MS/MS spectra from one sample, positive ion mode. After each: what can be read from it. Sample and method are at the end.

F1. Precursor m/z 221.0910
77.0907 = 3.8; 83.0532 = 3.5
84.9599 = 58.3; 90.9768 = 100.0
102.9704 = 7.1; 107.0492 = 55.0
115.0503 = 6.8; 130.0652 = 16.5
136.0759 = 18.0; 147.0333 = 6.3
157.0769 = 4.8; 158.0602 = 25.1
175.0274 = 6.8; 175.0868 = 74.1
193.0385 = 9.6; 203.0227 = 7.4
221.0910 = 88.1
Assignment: Tentative composition C9H14N2NaO3+. This ion alone may not settle the call. Eluted at 129 s.

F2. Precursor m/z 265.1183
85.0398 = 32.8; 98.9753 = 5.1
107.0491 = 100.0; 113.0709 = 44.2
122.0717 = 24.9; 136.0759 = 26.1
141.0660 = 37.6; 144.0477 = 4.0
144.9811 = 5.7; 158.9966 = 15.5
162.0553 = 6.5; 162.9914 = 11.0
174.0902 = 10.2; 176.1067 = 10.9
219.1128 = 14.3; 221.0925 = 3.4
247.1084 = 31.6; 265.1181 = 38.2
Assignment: [M+H]+ of C13H16N2O4; a weak lead is CC(O)C1NC(=O)C(Cc2ccc(O)cc2)NC1=O or something close to it. Eluted at 137 s.
Assigned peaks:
85.0398 C3H5N2O+
107.0491 C7H7O+
113.0709 C5H9N2O+
136.0759 C8H10NO+
141.0660 C6H9N2O2+
162.0553 C9H8NO2+
176.1067 C11H14NO+ (loss of C2H3NO3)
219.1128 C12H15N2O2+ (loss of CH2O2)
247.1084 C13H15N2O3+ (loss of H2O)
265.1181 C13H17N2O4+ (precursor)
Candidates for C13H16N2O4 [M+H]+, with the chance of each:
CC(O)C1NC(=O)C(Cc2ccc(O)cc2)NC1=O, p=41%
none of these, p=59%

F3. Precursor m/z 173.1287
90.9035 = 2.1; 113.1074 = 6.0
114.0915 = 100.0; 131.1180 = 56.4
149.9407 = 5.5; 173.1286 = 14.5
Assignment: Likely N-(4-acetamidobutyl)acetamide, CC(=O)NCCCCNC(C)=O (C8H16N2O2, [M+H]+). Class: Carboxylic acids and derivatives. Eluted at 141 s.
Assigned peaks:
113.1074 C6H13N2+ (loss of C2H4O2)
114.0915 C6H12NO+ (loss of C2H5NO)
131.1180 C6H15N2O+ (loss of C2H2O)
173.1286 C8H17N2O2+ (precursor)
Candidates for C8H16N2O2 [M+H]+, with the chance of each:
N-(4-acetamidobutyl)acetamide, CC(=O)NCCCCNC(C)=O, p=77%
none of these, p=23%

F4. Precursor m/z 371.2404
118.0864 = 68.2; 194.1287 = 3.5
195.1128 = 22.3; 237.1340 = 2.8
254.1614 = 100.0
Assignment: By mass alone: 118.0864 C5H12NO2+. Formula: undetermined. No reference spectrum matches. Eluted at 138 s.

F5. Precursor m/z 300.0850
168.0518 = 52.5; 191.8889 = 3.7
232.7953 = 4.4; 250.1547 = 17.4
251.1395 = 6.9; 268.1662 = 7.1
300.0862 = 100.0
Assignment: The ion is C11H19KNO6+. This ion alone may not settle the call. Eluted at 132 s.

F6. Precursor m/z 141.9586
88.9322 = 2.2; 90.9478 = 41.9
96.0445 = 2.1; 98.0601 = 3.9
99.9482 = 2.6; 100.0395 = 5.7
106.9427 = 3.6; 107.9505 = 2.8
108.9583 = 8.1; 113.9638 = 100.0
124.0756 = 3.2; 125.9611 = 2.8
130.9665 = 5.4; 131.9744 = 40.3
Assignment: Reads as inorganic or metal-containing ion. Eluted at 127 s.

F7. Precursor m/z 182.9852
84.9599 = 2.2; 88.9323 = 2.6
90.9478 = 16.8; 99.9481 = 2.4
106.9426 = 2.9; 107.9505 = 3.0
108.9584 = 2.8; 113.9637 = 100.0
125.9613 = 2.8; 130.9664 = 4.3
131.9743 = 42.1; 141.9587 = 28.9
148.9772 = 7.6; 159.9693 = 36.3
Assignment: Reads as inorganic or metal-containing ion. Eluted at 138 s.

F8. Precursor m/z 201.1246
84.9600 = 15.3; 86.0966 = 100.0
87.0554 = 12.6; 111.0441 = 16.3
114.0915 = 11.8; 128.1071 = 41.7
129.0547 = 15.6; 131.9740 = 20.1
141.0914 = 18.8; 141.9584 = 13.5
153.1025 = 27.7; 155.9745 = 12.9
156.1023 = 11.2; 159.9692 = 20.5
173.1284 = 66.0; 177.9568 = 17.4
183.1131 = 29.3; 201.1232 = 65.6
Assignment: Ion C9H17N2O3+, likely [M+H]+ of C9H16N2O3; structure open. Class: Carboxylic acids and derivatives. Eluted at 147 s.
Assigned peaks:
86.0966 C5H12N+
87.0554 C3H7N2O+
111.0441 C6H7O2+ (loss of C3H10N2O)
114.0915 C6H12NO+ (loss of C3H5NO2)
128.1071 C7H14NO+ (loss of C2H3NO2)
129.0547 C6H9O3+ (loss of C3H8N2)
141.0914 C8H13O2+ (loss of CH4N2O)
153.1025 C8H13N2O+ (loss of CH4O2)
156.1023 C8H14NO2+ (loss of CH3NO)
173.1284 C8H17N2O2+ (loss of CO)
183.1131 C9H15N2O2+ (loss of H2O)
201.1232 C9H17N2O3+ (precursor)
Candidates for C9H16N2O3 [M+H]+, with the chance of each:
CC(C)CC1N=C(O)C(CO)N=C1O, p=30%
Cyclo-(Ile-Ser), CCC(C)C1NC(=O)C(CO)NC1=O, p=26%
none of these, p=44%

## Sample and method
Organism or sample type: Fusarium culmorum
Instrument: Q-Exactive
Preparation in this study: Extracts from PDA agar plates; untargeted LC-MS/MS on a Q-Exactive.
Medium: PDA agar
Treatment: monoculture
Project: Fusarium - Serratia Interaction
